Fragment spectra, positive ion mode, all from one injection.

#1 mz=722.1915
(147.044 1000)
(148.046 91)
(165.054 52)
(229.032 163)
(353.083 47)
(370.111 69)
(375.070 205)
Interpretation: C32H36NO18+; most likely C16H16O9 as [2M+NH4]+. No structure assigned. Another ion of the same compound would help confirm this. tR 175 s.
Annotated peaks: 147.044 C9H7O2+; 165.054 C9H9O3+; 229.032 C9H9O7+; 370.111 C16H20NO9+; 375.070 C18H15O9+

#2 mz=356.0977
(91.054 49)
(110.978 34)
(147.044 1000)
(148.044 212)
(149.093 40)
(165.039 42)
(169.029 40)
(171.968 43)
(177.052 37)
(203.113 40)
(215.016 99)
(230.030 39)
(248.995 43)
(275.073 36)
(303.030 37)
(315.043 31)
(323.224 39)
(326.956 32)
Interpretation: C15H18NO9+; most likely C15H14O9 as [M+NH4]+. No structure assigned. A better scan would help confirm this. tR 128 s.
Annotated peaks: 91.054 C7H7+; 147.044 C9H7O2+; 165.039 C5H9O6+
Chance of each structure for C15H14O9 [M+NH4]+: 2-O-acetyl-trans-coutaric acid, CC(=O)OC(C(=O)O)C(OC(=O)C=Cc1ccc(O)cc1)C(=O)O (0.08); O=C(O)CC(C(=O)O)C(OC(=O)C=Cc1ccc(O)cc1)C(=O)O (0.08); O=C(O)CC(CC(=O)O)(OC(=O)C=Cc1ccc(O)cc1)C(=O)O (in silico) (0.04); none of these (0.80)

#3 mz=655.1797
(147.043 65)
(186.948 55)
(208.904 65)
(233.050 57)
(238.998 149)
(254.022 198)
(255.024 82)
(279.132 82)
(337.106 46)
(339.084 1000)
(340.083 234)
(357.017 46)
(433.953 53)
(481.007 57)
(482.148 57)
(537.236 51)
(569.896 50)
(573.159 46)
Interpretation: [2M+Na]+ of C17H16O6; a weak lead is Byakangelicol, COc1c2ccoc2c(OCC2OC2(C)C)c2oc(=O)ccc12 or something close to it. Another ion of the same compound would help confirm this. tR 305 s.
Annotated peaks: 147.043 C9H7O2+; 186.948 C3NaO8+; 233.050 C5H13O10+; 279.132 C17H20NaO2+

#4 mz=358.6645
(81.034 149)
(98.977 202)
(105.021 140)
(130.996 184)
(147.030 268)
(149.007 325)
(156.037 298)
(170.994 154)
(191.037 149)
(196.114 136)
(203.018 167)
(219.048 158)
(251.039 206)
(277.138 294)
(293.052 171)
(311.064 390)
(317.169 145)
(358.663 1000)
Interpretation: Unassigned. tR 386 s.

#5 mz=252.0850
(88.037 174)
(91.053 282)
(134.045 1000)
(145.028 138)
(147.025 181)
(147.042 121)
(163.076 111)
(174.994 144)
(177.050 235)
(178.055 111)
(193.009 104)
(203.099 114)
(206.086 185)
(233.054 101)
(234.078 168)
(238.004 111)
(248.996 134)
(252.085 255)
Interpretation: [M+H]+ of C12H13NO5; a weak lead is Phenylacetylaspartic acid, O=C(O)CC(NC(=O)Cc1ccccc1)C(=O)O or something close to it. tR 103 s.

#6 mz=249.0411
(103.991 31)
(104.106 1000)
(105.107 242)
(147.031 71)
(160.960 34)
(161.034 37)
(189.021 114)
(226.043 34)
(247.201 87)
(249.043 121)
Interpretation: Precursor loses C2H4O2 to 189.021. tR 16 s.

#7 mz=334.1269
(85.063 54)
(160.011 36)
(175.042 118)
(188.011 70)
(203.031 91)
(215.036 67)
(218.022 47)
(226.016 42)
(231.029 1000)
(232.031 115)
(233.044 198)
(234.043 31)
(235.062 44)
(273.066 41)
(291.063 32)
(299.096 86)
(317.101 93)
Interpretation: Likely Byakangelicol, COc1c2ccoc2c(OCC2OC2(C)C)c2oc(=O)ccc12 or a close isomer (C17H16O6, [M+NH4]+). Class: Coumarins and derivatives. tR 304 s.
Annotated peaks: 85.063 C5H9O+; 231.029 C12H7O5+; 233.044 C12H9O5+; 317.101 C17H17O6+ (loss of NH3)
Chance of each structure for C17H16O6 [M+NH4]+: Byakangelicol, COc1c2ccoc2c(OCC2OC2(C)C)c2oc(=O)ccc12 (0.39); Isobyakangelicol, COc1c2ccoc2c(OCC(=O)C(C)C)c2oc(=O)ccc12 (0.19); Apaensin, C=C(C)C(O)COc1c2ccoc2c(OC)c2oc(=O)ccc12 (0.11); none of these (0.31)

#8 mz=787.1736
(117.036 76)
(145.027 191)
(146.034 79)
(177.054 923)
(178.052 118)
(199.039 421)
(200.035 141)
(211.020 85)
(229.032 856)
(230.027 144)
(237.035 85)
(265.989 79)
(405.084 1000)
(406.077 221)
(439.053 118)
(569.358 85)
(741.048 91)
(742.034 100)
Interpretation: C34H36NaO20+; most likely C17H18O10 as [2M+Na]+. No structure assigned. Another ion of the same compound would help confirm this. tR 185 s.
Annotated peaks: 145.027 C9H5O2+; 177.054 C10H9O3+; 199.039 C12H7O3+; 211.020 C7H8NaO6+

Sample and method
Instrument: maXis 4G
Run details: run type: blank
Study: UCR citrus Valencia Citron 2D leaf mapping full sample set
